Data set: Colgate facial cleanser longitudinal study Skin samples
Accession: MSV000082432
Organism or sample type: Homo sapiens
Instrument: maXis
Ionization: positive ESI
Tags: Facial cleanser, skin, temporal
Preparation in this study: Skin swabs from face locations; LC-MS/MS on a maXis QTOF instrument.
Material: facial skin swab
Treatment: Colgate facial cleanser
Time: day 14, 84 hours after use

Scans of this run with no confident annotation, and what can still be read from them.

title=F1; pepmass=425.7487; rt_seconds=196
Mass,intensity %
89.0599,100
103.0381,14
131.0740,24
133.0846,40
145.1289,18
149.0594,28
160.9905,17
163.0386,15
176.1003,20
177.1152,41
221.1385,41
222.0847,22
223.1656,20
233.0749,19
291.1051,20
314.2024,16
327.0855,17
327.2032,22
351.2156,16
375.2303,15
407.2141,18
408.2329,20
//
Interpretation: Small ions: 103.0381 C4H7O3+, 89.0599 C4H9O2+. Often a marker: 89.0599 (polyethylene glycol unit); isomers are possible.

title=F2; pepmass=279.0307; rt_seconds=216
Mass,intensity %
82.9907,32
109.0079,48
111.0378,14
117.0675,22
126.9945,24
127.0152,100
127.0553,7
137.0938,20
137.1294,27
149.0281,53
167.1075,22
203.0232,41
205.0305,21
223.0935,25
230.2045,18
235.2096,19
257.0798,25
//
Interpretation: Neutral losses: C2H2O3 to 205.0305.

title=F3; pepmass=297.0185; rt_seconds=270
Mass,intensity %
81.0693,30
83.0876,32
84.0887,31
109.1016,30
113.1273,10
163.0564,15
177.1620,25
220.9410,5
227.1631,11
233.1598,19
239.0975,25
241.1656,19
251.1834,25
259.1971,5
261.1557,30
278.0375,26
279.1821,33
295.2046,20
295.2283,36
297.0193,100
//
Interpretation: Best ion formula, uncertain: C9H17Cl2NaO3P+. Another ion of the same compound would help confirm this. Some main peaks are unassigned, so the spectrum may be mixed.

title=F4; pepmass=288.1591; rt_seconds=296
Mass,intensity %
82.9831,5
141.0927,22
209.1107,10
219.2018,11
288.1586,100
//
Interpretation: Best ion formula, uncertain: C17H22NO3+.

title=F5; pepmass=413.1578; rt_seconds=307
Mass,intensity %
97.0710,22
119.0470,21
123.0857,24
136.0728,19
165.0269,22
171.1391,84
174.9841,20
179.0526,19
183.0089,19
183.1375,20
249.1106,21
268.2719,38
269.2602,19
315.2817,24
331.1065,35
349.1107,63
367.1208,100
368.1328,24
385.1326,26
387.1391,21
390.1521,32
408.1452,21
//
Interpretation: Small ions: 171.1391 C10H19O2+.

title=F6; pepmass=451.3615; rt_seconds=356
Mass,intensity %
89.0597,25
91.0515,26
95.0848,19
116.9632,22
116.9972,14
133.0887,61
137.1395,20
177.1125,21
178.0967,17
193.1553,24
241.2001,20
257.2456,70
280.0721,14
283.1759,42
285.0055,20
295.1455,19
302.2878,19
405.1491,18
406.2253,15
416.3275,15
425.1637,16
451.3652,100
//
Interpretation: Best ion formula, uncertain: C24H51O7+. Possibly formed in the source. Some main peaks are unassigned, so the spectrum may be mixed.

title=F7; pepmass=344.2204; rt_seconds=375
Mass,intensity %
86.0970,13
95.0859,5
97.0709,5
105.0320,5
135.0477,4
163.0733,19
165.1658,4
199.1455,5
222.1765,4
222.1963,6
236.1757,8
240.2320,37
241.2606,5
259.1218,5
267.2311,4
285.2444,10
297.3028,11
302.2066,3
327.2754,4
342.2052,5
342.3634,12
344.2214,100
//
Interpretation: Small ions: 95.0859 C7H11+, 86.0970 C5H12N+. Often a marker: 86.0970 (leucine or isoleucine immonium); isomers are possible.

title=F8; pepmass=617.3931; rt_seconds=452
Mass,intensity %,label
89.0612,5,
133.0858,9,C6H13O3+
177.1069,7,
299.2934,7,C19H39O2+
327.1994,19,
343.3186,6,C21H43O3+
449.3835,4,C25H53O6+
537.4356,100,C29H61O8+ loss of SO3
538.4360,41,
539.4391,6,
//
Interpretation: Best ion formula, uncertain: C29H61O11S+. Another ion of the same compound would help confirm this. (p = 0.70)

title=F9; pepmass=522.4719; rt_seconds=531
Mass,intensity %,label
94.0720,11,
114.1354,9,
127.1099,10,
141.1644,14,C10H21+
190.9052,12,
191.1149,16,
197.2276,22,C14H29+
227.2092,9,
231.1363,9,
236.1390,14,
255.2681,53,C17H35O+
268.2068,10,
313.3165,17,
367.2155,9,
371.3543,9,
388.2527,11,
503.3470,11,
505.4448,100,C29H61O6+ loss of NH3
506.4474,23,
507.4507,14,
519.3951,12,
522.4728,11,C29H64NO6+ precursor
//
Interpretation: Best ion formula, uncertain: C29H64NO6+. Another ion of the same compound would help confirm this. (p = 0.86)
